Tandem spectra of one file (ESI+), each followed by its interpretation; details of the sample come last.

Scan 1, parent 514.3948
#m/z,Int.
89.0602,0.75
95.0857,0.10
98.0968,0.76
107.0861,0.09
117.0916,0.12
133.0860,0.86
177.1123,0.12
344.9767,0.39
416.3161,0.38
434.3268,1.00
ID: Composition C25H56NO9+; not identified further. Likely class: Organooxygen compounds. This scan alone may not settle the call. tR 10.0 min.
Peak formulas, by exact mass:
  177.1123 = C8H17O4+
  133.0860 = C6H13O3+
  117.0916 = C6H13O2+
  107.0861 = C8H11+
  95.0857 = C7H11+
  89.0602 = C4H9O2+

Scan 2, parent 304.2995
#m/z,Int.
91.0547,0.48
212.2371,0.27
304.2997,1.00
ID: Benzododecinium, CCCCCCCCCCCC[N+](C)(C)Cc1ccccc1 or a close isomer (C21H38N, [M]+). tR 10.0 min.
Ranked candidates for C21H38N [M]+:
  Benzododecinium, CCCCCCCCCCCC[N+](C)(C)Cc1ccccc1: 0.97
  something else: 0.03
Peak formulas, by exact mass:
  304.2997 = C21H38N+ (precursor)
  212.2371 = C14H30N+
  91.0547 = C7H7+

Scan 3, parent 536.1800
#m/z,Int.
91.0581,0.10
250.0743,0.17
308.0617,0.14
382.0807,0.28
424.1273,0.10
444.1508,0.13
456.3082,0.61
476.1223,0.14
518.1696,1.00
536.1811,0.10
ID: Neutral losses: H2O to 518.1696. No formula scored well. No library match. tR 10.0 min.

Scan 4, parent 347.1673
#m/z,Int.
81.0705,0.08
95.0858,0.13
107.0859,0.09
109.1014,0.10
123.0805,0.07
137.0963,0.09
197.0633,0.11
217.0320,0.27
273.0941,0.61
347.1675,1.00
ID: By mass alone: 137.0963 C9H13O+, 123.0805 C8H11O+, 109.1014 C8H13+, 107.0859 C8H11+, 95.0858 C7H11+, 81.0705 C6H9+. Formula candidates: C20H27O3S+ 0.33; C14H28NaO8+ 0.15. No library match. tR 10.0 min.

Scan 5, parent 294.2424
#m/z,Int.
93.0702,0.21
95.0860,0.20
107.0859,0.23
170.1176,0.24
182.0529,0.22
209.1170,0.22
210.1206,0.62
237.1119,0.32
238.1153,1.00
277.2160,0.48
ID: Composition C18H32NO2+; not identified further. This scan alone may not settle the call. tR 10.1 min.
Peak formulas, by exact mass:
  277.2160 = C18H29O2+
  170.1176 = C9H16NO2+
  107.0859 = C8H11+
  95.0860 = C7H11+
  93.0702 = C7H9+

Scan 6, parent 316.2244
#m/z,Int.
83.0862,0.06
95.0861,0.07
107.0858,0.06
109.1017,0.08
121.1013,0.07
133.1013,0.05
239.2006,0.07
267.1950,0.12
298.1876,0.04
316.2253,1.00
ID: Composition C18H31NNaO2+; not identified further. This ion alone may not settle the call. tR 10.1 min.
Peak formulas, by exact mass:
  316.2253 = C18H31NNaO2+ (precursor)
  239.2006 = C15H27O2+
  133.1013 = C10H13+
  121.1013 = C9H13+
  109.1017 = C8H13+
  107.0858 = C8H11+
  95.0861 = C7H11+
  83.0862 = C6H11+

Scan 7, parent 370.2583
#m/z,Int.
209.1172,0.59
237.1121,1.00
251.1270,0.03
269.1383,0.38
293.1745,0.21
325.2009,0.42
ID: Tentative composition C20H36NO5+. tR 10.1 min.
Peak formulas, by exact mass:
  325.2009 = C18H29O5+
  293.1745 = C17H25O4+
  269.1383 = C14H21O5+
  209.1172 = C12H17O3+

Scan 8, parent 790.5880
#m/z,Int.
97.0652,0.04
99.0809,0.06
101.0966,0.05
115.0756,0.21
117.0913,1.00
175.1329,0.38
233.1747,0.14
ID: Likely CC(O)COC(C)COC(C)COC(C)COC(C)COC(C)COC(C)COC(C)COC(C)COC(C)COC(C)COC(C)COC(C)CO (C39H80O14, [M+NH4]+). Likely class: Organooxygen compounds. tR 10.1 min.
Ranked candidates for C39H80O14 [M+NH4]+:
  CC(O)COC(C)COC(C)COC(C)COC(C)COC(C)COC(C)COC(C)COC(C)COC(C)COC(C)COC(C)COC(C)CO: 0.76
  something else: 0.24
Peak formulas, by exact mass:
  233.1747 = C12H25O4+
  175.1329 = C9H19O3+
  117.0913 = C6H13O2+
  115.0756 = C6H11O2+
  101.0966 = C6H13O+
  99.0809 = C6H11O+

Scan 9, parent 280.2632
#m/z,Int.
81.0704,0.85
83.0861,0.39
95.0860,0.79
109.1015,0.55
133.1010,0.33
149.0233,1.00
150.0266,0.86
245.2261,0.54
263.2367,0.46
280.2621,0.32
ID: Composition C18H34NO+; not identified further. tR 10.1 min.
Peak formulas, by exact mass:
  280.2621 = C18H34NO+ (precursor)
  263.2367 = C18H31O+
  245.2261 = C18H29+
  133.1010 = C10H13+
  109.1015 = C8H13+
  95.0860 = C7H11+
  83.0861 = C6H11+
  81.0704 = C6H9+

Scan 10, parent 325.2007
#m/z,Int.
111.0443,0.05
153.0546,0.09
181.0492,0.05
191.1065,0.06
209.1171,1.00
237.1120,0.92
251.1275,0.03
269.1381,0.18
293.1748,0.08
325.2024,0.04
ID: Likely formula C18H28O5 ([M+H]+, ion C18H29O5+). tR 10.1 min.
Peak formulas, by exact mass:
  325.2024 = C18H29O5+ (precursor)
  293.1748 = C17H25O4+
  269.1381 = C14H21O5+
  237.1120 = C13H17O4+
  209.1171 = C12H17O3+
  191.1065 = C12H15O2+
  181.0492 = C9H9O4+
  153.0546 = C8H9O3+
  111.0443 = C6H7O2+

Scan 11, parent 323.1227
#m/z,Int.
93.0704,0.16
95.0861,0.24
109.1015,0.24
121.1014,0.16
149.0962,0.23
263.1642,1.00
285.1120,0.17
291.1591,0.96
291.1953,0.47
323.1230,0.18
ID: By mass alone: 149.0962 C10H13O+, 121.1014 C9H13+, 109.1015 C8H13+, 95.0861 C7H11+, 93.0704 C7H9+. No formula scored well. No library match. tR 10.1 min.

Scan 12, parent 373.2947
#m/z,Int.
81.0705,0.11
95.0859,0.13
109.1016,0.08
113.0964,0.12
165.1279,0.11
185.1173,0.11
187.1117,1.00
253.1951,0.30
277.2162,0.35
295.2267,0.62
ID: Formula candidates: C21H41O5+ 0.89. Top candidate: [M+H]+ of C21H40O5. Assuming C21H41O5+: main product ions: 295.2267 C18H31O3+, 277.2162 C18H29O2+, 187.1117 C13H15O+, 185.1173 C10H17O3+, 165.1279 C11H17O+, 113.0964 C7H13O+, 109.1016 C8H13+, 95.0859 C7H11+, 81.0705 C6H9+. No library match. tR 10.2 min.

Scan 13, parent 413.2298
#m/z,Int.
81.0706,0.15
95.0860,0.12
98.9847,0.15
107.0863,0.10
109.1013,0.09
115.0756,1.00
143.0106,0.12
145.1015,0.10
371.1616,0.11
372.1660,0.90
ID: Tentative composition C23H34NaO5+. tR 10.2 min.
Peak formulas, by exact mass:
  145.1015 = C11H13+
  143.0106 = C7H4NaO2+
  115.0756 = C6H11O2+
  109.1013 = C8H13+
  107.0863 = C8H11+
  95.0860 = C7H11+
  81.0706 = C6H9+

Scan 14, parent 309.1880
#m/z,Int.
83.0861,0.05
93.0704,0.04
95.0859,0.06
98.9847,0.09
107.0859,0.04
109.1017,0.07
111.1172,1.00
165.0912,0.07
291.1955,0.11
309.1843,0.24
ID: Tentative composition C18H29O2S+. This ion alone may not settle the call. tR 10.2 min.
Peak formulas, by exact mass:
  165.0912 = C10H13O2+
  111.1172 = C8H15+
  109.1017 = C8H13+
  95.0859 = C7H11+
  93.0704 = C7H9+
  83.0861 = C6H11+

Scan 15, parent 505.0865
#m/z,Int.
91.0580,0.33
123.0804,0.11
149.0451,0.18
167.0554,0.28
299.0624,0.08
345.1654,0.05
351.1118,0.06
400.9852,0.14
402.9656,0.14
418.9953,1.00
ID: By mass alone: 149.0451 C5H9O5+, 123.0804 C8H11O+. No formula scored well. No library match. tR 10.2 min.

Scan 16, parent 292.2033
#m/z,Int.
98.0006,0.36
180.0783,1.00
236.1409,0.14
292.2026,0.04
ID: Likely formula C14H30NO3P ([M+H]+, ion C14H31NO3P+). tR 10.2 min.
Ranked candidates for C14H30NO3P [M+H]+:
  N-[bis[(2-methylpropan-2-yl)oxy]phosphoryl]cyclohexanamine, CC(C)(C)OP(=O)(NC1CCCCC1)OC(C)(C)C: 0.10
  N-dibutoxyphosphorylcyclohexanamine, CCCCOP(=O)(NC1CCCCC1)OCCCC: 0.07
  something else: 0.83
Peak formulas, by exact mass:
  292.2026 = C14H31NO3P+ (precursor)
  236.1409 = C10H23NO3P+
  180.0783 = C6H15NO3P+

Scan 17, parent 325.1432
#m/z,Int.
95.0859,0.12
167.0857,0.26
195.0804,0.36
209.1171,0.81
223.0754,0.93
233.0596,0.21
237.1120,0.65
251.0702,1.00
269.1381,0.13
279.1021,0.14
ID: Likely formula C20H20O4 ([M+H]+, ion C20H21O4+). tR 10.2 min.
Peak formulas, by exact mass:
  279.1021 = C18H15O3+
  251.0702 = C16H11O3+
  237.1120 = C13H17O4+
  223.0754 = C15H11O2+
  209.1171 = C12H17O3+
  195.0804 = C14H11O+
  167.0857 = C13H11+
  95.0859 = C7H11+

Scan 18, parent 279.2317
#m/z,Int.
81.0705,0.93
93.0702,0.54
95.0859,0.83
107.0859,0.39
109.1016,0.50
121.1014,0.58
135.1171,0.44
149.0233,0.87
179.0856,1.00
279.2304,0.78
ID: By mass alone: 135.1171 C10H15+, 121.1014 C9H13+, 109.1016 C8H13+, 107.0859 C8H11+, 95.0859 C7H11+, 93.0702 C7H9+, 81.0705 C6H9+. No formula scored well. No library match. tR 10.3 min.

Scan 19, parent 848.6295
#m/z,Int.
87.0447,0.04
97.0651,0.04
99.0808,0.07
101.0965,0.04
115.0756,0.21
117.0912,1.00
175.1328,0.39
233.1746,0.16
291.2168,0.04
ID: Likely CC(O)COC(C)COC(C)COC(C)COC(C)COC(C)COC(C)COC(C)COC(C)COC(C)COC(C)COC(C)COC(C)COC(C)CO (C42H86O15, [M+NH4]+). tR 10.3 min.
Ranked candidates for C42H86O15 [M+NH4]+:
  CC(O)COC(C)COC(C)COC(C)COC(C)COC(C)COC(C)COC(C)COC(C)COC(C)COC(C)COC(C)COC(C)COC(C)CO: 0.78
  something else: 0.22
Peak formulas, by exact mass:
  233.1746 = C12H25O4+
  175.1328 = C9H19O3+
  117.0912 = C6H13O2+
  115.0756 = C6H11O2+
  101.0965 = C6H13O+
  99.0808 = C6H11O+
  97.0651 = C6H9O+

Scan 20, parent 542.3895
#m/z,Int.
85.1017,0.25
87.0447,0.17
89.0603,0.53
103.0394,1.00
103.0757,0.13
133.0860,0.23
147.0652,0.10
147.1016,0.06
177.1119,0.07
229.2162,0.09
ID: Tentatively CCCCCCCCCCOCCOCCOCCOCCOCCOCCOCCOCC(=O)O or a related isomer (C26H52O10, [M+NH4]+). tR 10.3 min.
Ranked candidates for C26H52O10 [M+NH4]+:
  CCCCCCCCCCOCCOCCOCCOCCOCCOCCOCCOCC(=O)O: 0.67
  something else: 0.33
Peak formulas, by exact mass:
  229.2162 = C14H29O2+
  177.1119 = C8H17O4+
  147.1016 = C7H15O3+
  147.0652 = C6H11O4+
  133.0860 = C6H13O3+
  103.0757 = C5H11O2+
  103.0394 = C4H7O3+
  89.0603 = C4H9O2+
  87.0447 = C4H7O2+
  85.1017 = C6H13+

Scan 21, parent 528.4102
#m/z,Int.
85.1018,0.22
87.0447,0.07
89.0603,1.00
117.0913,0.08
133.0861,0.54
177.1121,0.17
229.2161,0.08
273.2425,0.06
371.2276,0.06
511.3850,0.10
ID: Tentatively CCCCCCCCCCOCCOCCOCCOCCOCCOCCOCCOCCO or a related isomer (C26H54O9, [M+NH4]+). tR 10.3 min.
Ranked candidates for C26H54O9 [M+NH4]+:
  CCCCCCCCCCOCCOCCOCCOCCOCCOCCOCCOCCO: 0.70
  something else: 0.30
Peak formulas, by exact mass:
  511.3850 = C26H55O9+
  371.2276 = C16H35O9+
  273.2425 = C16H33O3+
  229.2161 = C14H29O2+
  177.1121 = C8H17O4+
  133.0861 = C6H13O3+
  117.0913 = C6H13O2+
  89.0603 = C4H9O2+
  87.0447 = C4H7O2+
  85.1018 = C6H13+

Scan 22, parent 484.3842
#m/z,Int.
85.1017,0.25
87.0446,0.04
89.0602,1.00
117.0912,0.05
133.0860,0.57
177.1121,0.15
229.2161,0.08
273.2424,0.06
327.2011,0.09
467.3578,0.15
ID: Tentatively CCCCCCCCCCOCCOCCOCCOCCOCCOCCOCCO or a related isomer (C24H50O8, [M+NH4]+). tR 10.3 min.
Ranked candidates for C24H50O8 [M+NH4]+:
  CCCCCCCCCCOCCOCCOCCOCCOCCOCCOCCO: 0.66
  something else: 0.34
Peak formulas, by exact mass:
  467.3578 = C24H51O8+
  327.2011 = C14H31O8+
  229.2161 = C14H29O2+
  177.1121 = C8H17O4+
  133.0860 = C6H13O3+
  117.0912 = C6H13O2+
  89.0602 = C4H9O2+
  85.1017 = C6H13+

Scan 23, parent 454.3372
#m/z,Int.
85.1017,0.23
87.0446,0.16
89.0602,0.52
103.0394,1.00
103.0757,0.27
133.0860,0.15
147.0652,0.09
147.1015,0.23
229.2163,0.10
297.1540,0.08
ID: Tentatively CCCCCCCCCCOCCOCCOCCOCCOCCOCC(=O)O or a related isomer (C22H44O8, [M+NH4]+). tR 10.3 min.
Ranked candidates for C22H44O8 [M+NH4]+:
  CCCCCCCCCCOCCOCCOCCOCCOCCOCC(=O)O: 0.57
  something else: 0.43
Peak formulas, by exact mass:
  297.1540 = C12H25O8+
  229.2163 = C14H29O2+
  147.1015 = C7H15O3+
  147.0652 = C6H11O4+
  133.0860 = C6H13O3+
  103.0757 = C5H11O2+
  103.0394 = C4H7O3+
  89.0602 = C4H9O2+
  87.0446 = C4H7O2+
  85.1017 = C6H13+

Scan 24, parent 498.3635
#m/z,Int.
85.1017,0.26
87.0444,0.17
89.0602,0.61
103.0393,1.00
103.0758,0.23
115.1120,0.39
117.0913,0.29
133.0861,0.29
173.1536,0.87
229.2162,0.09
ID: Tentatively CCCCCCCCCCOCCOCCOCCOCCOCCOCCOCC(=O)O or a related isomer (C24H48O9, [M+NH4]+). tR 10.3 min.
Ranked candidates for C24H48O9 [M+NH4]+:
  CCCCCCCCCCOCCOCCOCCOCCOCCOCCOCC(=O)O: 0.64
  something else: 0.36
Peak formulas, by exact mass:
  229.2162 = C14H29O2+
  173.1536 = C10H21O2+
  133.0861 = C6H13O3+
  117.0913 = C6H13O2+
  115.1120 = C7H15O+
  103.0758 = C5H11O2+
  103.0393 = C4H7O3+
  89.0602 = C4H9O2+
  87.0444 = C4H7O2+
  85.1017 = C6H13+

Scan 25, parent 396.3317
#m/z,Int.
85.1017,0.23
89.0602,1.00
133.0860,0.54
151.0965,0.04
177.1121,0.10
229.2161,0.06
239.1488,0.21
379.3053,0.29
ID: Tentatively 2-[2-[2-[2-(2-decoxyethoxy)ethoxy]ethoxy]ethoxy]ethanol, CCCCCCCCCCOCCOCCOCCOCCOCCO or a related isomer (C20H42O6, [M+NH4]+). Likely class: Organooxygen compounds. tR 10.3 min.
Ranked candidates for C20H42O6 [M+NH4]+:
  2-[2-[2-[2-(2-decoxyethoxy)ethoxy]ethoxy]ethoxy]ethanol, CCCCCCCCCCOCCOCCOCCOCCOCCO: 0.51
  CCCCC(C)CCCCOCCOCCOCCOCCOCCO: 0.06
  CCCCCCC(C)CCOCCOCCOCCOCCOCCO: 0.05
  CC(C)CCCCCCCOCCOCCOCCOCCOCCO: 0.04
  CCCCCC(C)CCCOCCOCCOCCOCCOCCO: 0.04
  something else: 0.30
Peak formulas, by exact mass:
  379.3053 = C20H43O6+
  239.1488 = C10H23O6+
  177.1121 = C8H17O4+
  133.0860 = C6H13O3+
  89.0602 = C4H9O2+
  85.1017 = C6H13+

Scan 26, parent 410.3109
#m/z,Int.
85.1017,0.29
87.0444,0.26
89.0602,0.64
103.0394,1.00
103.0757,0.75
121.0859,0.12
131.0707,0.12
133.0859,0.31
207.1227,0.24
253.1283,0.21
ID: Tentatively 2-[2-[2-[2-(2-decoxyethoxy)ethoxy]ethoxy]ethoxy]acetic acid, CCCCCCCCCCOCCOCCOCCOCCOCC(=O)O or a related isomer (C20H40O7, [M+NH4]+). tR 10.3 min.
Ranked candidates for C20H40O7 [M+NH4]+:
  2-[2-[2-[2-(2-decoxyethoxy)ethoxy]ethoxy]ethoxy]acetic acid, CCCCCCCCCCOCCOCCOCCOCCOCC(=O)O: 0.61
  something else: 0.39
Peak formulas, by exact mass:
  253.1283 = C10H21O7+
  207.1227 = C9H19O5+
  133.0859 = C6H13O3+
  131.0707 = C6H11O3+
  121.0859 = C5H13O3+
  103.0757 = C5H11O2+
  103.0394 = C4H7O3+
  89.0602 = C4H9O2+
  87.0444 = C4H7O2+
  85.1017 = C6H13+

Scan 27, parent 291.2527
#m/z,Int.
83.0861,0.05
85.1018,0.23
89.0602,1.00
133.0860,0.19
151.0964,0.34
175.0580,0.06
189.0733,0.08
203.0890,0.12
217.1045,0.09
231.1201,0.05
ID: Tentatively 2-[2-(2-decoxyethoxy)ethoxy]ethanol, CCCCCCCCCCOCCOCCOCCO or a related isomer (C16H34O4, [M+H]+). tR 10.4 min.
Ranked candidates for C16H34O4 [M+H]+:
  2-[2-(2-decoxyethoxy)ethoxy]ethanol, CCCCCCCCCCOCCOCCOCCO: 0.54
  2-[2-[2-(8-methylnonoxy)ethoxy]ethoxy]ethanol, CC(C)CCCCCCCOCCOCCOCCO: 0.07
  2-[2-[2-(3-methylnonoxy)ethoxy]ethoxy]ethanol, CCCCCCC(C)CCOCCOCCOCCO: 0.03
  2-[2-[2-(7-methylnonoxy)ethoxy]ethoxy]ethanol, CCC(C)CCCCCCOCCOCCOCCO: 0.03
  something else: 0.33
Peak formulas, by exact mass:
  151.0964 = C6H15O4+
  85.1018 = C6H13+
  83.0861 = C6H11+

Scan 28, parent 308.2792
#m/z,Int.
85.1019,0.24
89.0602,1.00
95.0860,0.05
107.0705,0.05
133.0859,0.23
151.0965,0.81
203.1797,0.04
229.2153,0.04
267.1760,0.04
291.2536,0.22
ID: Tentatively 2-[2-(2-decoxyethoxy)ethoxy]ethanol, CCCCCCCCCCOCCOCCOCCO or a related isomer (C16H34O4, [M+NH4]+). Likely class: Organooxygen compounds. tR 10.4 min.
Ranked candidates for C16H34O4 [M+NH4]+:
  2-[2-(2-decoxyethoxy)ethoxy]ethanol, CCCCCCCCCCOCCOCCOCCO: 0.56
  2-[2-[2-(8-methylnonoxy)ethoxy]ethoxy]ethanol, CC(C)CCCCCCCOCCOCCOCCO: 0.11
  something else: 0.33
Peak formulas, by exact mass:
  291.2536 = C16H35O4+
  151.0965 = C6H15O4+
  107.0705 = C4H11O3+
  95.0860 = C7H11+
  85.1019 = C6H13+

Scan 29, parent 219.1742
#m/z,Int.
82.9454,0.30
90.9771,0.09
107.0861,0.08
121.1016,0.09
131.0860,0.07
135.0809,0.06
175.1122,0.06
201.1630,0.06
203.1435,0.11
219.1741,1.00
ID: Composition C15H23O+; not identified further. tR 10.4 min.
Ranked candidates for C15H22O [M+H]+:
  Suberosenone, C=C1C(=O)CC2C3CCC(C)C12CC3(C)C: 0.05
  CC1CCC=C2C(=O)CC3C(C3(C)C)C21C: 0.05
  5alpha,7alpha,10betaH-3-Patchoulen-2-one, CC1=CC(=O)C23C(C)CCC(CC12)C3(C)C: 0.03
  something else: 0.87
Peak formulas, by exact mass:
  219.1741 = C15H23O+ (precursor)
  203.1435 = C14H19O+
  175.1122 = C12H15O+
  135.0809 = C9H11O+
  131.0860 = C10H11+
  121.1016 = C9H13+
  107.0861 = C8H11+

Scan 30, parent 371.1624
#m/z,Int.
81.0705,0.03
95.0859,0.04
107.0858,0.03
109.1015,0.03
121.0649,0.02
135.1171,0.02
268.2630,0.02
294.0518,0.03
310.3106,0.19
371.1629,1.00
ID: By mass alone: 135.1171 C10H15+, 121.0649 C8H9O+, 109.1015 C8H13+, 107.0858 C8H11+, 95.0859 C7H11+, 81.0705 C6H9+. No formula scored well. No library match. tR 10.4 min.

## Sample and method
Source given for the study: environmental samples
Acquired on: Q Exactive
Setting: reef
Material: seawater dissolved organic matter
Extract: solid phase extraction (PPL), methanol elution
Method: C18 reverse phase, Q Exactive
Depth (m): 10
Data set: DOM samples from Aruba 2019
